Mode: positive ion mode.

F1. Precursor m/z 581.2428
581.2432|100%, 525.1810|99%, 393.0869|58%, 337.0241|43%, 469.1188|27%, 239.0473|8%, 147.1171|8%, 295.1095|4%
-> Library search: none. Candidate ion formulas, none certain: C29H43O8P2+ 0.20. Mass differences fit C4H8 to 525.1810. Fragments with one fitting formula: 147.1171 C11H15+. tR 8.1 min.

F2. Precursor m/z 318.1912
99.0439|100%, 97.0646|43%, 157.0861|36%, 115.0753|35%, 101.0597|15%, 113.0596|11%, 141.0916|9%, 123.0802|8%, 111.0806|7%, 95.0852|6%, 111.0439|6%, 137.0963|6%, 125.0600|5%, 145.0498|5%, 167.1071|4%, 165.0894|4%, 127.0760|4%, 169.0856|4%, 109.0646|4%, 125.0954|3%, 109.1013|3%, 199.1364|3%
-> C15H28NO6+; most likely C15H24O6 as [M+NH4]+. No structure assigned. tR 8.2 min.
Candidates for C15H24O6 [M+NH4]+, with the chance of each: 11% CC=COC1C(C2COC(C)(C)O2)OC2OC(C)(C)OC21; 89% other
Fragment ions: 167.1071: C10H15O2+ loss of C5H13NO4; 157.0861: C8H13O3+ loss of C7H15NO3; 145.0498: C6H9O4+ loss of C9H19NO2; 141.0916: C8H13O2+ loss of C7H15NO4; 137.0963: C9H13O+ loss of C6H15NO5; 125.0600: C7H9O2+ loss of C8H19NO4; 123.0802: C8H11O+ loss of C7H17NO5; 115.0753: C6H11O2+; 113.0596: C6H9O2+; 111.0806: C7H11O+; 111.0439: C6H7O2+; 101.0597: C5H9O2+; 99.0439: C5H7O2+; 97.0646: C6H9O+; 95.0852: C7H11+

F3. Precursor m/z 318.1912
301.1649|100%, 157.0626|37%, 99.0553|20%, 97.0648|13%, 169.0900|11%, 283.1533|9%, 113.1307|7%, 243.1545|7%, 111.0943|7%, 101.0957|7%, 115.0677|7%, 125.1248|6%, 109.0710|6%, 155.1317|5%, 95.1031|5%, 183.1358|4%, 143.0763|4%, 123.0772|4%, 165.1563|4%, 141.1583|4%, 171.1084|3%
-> C15H28NO6+; most likely C15H24O6 as [M+NH4]+. No structure assigned. A better scan would help confirm this. tR 8.2 min.
Fragment ions: 301.1649: C15H25O6+ loss of NH3; 283.1533: C15H23O5+ loss of H2O + NH3; 101.0957: C6H13O+; 97.0648: C6H9O+

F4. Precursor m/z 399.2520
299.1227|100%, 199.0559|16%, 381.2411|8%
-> Ion formula C18H40O7P+; adduct and structure open. A better scan would help confirm this. tR 8.2 min.

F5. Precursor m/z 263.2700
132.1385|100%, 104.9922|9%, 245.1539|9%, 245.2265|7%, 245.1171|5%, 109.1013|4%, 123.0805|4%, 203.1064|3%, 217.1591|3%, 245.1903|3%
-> Best ion formula, uncertain: C14H35N2O2+. tR 8.2 min.
Fragment ions: 132.1385: C7H18NO+ loss of C7H17NO; 109.1013: C8H13+ loss of C6H22N2O2

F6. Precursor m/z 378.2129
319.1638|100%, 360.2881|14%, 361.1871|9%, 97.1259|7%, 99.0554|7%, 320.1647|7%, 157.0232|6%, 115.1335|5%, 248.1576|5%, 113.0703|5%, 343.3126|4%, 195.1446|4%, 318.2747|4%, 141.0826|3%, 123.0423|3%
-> Best ion formula, uncertain: C18H28N5O4+. tR 8.3 min.
Fragment ions: 361.1871: C18H25N4O4+ loss of NH3; 319.1638: C15H21N5O3+•; 113.0703: C5H9N2O+; 99.0554: C4H7N2O+

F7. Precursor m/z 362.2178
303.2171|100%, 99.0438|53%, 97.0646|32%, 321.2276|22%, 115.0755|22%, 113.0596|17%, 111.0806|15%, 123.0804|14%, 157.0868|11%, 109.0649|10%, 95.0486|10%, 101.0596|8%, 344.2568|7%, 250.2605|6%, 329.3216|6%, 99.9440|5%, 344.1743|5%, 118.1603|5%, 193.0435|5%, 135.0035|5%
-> C17H32NO7+; most likely C17H28O7 as [M+NH4]+. No structure assigned. A better scan would help confirm this. tR 8.3 min.
Fragment ions: 303.2171: C16H31O5+ loss of CHNO2; 157.0868: C8H13O3+; 123.0804: C8H11O+; 115.0755: C6H11O2+; 113.0596: C6H9O2+; 111.0806: C7H11O+; 109.0649: C7H9O+; 101.0596: C5H9O2+; 99.0438: C5H7O2+; 97.0646: C6H9O+; 95.0486: C6H7O+

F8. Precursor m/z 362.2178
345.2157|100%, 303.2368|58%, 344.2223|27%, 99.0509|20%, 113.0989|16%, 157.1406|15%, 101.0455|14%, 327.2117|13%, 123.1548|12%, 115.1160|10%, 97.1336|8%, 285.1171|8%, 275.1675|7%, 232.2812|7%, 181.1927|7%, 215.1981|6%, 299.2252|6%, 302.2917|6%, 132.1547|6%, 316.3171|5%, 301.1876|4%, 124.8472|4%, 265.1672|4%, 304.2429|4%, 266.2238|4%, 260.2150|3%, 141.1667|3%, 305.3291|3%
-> Best ion formula, uncertain: C17H32NO7+. A better scan would help confirm this. tR 8.3 min.

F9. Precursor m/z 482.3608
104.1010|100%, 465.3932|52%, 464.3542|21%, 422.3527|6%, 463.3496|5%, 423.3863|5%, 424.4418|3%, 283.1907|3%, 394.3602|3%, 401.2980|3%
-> Ion formula C24H53NO6P+; adduct and structure open. A better scan would help confirm this. tR 8.3 min.

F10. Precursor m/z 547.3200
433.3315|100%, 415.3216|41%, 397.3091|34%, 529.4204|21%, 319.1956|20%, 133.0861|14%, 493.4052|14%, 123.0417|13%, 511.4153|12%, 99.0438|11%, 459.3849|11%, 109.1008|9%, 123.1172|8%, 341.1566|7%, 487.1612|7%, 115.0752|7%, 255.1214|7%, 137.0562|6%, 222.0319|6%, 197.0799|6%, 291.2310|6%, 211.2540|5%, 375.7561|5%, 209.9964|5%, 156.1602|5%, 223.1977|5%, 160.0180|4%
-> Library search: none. Candidate ion formulas, none certain: C30H47N2O5S+ 0.19. Fragments with one fitting formula: 133.0861 C6H13O3+, 123.1172 C9H15+, 115.0752 C6H11O2+, 109.1008 C8H13+. tR 8.4 min.

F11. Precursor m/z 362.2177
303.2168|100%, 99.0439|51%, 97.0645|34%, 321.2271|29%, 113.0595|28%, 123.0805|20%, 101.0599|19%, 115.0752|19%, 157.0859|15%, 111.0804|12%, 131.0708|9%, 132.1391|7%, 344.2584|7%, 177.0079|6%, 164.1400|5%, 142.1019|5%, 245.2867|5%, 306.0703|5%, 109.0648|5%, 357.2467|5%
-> C17H32NO7+; most likely C17H28O7 as [M+NH4]+. No structure assigned. A better scan would help confirm this. tR 8.4 min.
Fragment ions: 303.2168: C16H31O5+ loss of CHNO2; 157.0859: C8H13O3+; 131.0708: C6H11O3+; 123.0805: C8H11O+; 115.0752: C6H11O2+; 113.0595: C6H9O2+; 111.0804: C7H11O+; 109.0648: C7H9O+; 101.0599: C5H9O2+; 99.0439: C5H7O2+; 97.0645: C6H9O+

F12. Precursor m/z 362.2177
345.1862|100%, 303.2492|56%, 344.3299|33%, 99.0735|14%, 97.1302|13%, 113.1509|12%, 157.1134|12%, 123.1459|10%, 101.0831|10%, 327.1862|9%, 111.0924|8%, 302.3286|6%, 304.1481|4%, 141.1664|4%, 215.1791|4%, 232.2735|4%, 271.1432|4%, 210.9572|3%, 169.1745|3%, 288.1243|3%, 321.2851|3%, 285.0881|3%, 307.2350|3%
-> Best ion formula, uncertain: C17H32NO7+. A better scan would help confirm this. tR 8.5 min.

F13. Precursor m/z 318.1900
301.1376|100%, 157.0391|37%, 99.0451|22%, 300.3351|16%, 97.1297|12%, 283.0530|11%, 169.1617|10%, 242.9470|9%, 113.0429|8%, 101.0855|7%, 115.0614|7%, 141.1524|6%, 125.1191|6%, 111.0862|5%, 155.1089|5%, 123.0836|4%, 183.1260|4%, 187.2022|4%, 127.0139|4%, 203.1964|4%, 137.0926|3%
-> Best ion formula, uncertain: C15H28NO6+. A better scan would help confirm this. Some main peaks are unassigned, so the spectrum may be mixed. tR 8.5 min.

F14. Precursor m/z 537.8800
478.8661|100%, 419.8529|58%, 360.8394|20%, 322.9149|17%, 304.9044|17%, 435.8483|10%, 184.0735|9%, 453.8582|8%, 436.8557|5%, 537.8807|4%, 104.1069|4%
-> Reads as inorganic or metal-containing ion. tR 8.6 min.

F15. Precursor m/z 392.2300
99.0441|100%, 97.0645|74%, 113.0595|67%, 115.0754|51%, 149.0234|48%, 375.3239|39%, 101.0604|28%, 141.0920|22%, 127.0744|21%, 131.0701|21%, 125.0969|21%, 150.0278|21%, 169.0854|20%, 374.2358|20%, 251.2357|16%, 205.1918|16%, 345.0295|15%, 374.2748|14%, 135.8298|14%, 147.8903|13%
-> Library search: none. No confident formula. Fragments with one fitting formula: 131.0701 C6H11O3+, 115.0754 C6H11O2+, 113.0595 C6H9O2+, 101.0604 C5H9O2+, 99.0441 C5H7O2+. tR 8.6 min.

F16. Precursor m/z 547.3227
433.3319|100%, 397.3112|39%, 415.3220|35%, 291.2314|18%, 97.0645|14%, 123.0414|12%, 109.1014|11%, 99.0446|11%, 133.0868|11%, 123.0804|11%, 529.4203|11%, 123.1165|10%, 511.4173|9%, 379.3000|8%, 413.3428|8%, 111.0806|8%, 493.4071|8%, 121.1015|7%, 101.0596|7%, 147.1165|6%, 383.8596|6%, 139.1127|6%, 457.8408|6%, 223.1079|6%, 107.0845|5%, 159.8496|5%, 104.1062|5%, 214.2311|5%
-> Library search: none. Candidate ion formulas, none certain: C29H48NaO8+ 0.17. Fragments with one fitting formula: 147.1165 C11H15+, 123.1165 C9H15+, 123.0804 C8H11O+, 121.1015 C9H13+, 111.0806 C7H11O+, 109.1014 C8H13+, 101.0596 C5H9O2+, 99.0446 C5H7O2+. tR 8.6 min.

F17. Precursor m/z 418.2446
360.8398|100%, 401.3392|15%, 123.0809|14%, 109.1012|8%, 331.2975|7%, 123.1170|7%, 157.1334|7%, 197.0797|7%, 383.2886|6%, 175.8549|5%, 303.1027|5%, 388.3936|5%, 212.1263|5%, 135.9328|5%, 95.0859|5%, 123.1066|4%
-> Best ion formula, uncertain: C20H36NO8+. A better scan would help confirm this. Some main peaks are unassigned, so the spectrum may be mixed. tR 8.6 min.

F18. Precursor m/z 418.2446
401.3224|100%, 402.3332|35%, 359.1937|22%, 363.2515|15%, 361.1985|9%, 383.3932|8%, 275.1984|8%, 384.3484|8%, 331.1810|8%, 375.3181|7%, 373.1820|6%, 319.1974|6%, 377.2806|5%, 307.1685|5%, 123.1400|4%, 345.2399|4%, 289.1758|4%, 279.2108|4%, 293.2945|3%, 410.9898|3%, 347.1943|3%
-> Best ion formula, uncertain: C20H36NO8+. A better scan would help confirm this. Some main peaks are unassigned, so the spectrum may be mixed. tR 8.6 min.

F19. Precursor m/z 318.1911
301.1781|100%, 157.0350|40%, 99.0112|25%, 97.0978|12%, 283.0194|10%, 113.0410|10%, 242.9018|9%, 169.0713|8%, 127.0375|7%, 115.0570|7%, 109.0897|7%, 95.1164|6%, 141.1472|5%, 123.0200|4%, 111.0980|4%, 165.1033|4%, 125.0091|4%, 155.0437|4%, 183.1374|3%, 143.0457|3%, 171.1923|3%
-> Ion formula C15H28NO6+; adduct and structure open. A better scan would help confirm this. Some main peaks are unassigned, so the spectrum may be mixed. tR 8.7 min.

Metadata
Species: Homo sapiens
Acquired on: LTQ Velos ETD
Study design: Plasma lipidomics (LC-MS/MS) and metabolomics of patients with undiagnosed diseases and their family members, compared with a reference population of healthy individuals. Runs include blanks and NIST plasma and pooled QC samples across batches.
Method: LC-MS/MS lipidomics, positive mode
Clinical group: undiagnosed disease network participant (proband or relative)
Material: blood plasma
Title: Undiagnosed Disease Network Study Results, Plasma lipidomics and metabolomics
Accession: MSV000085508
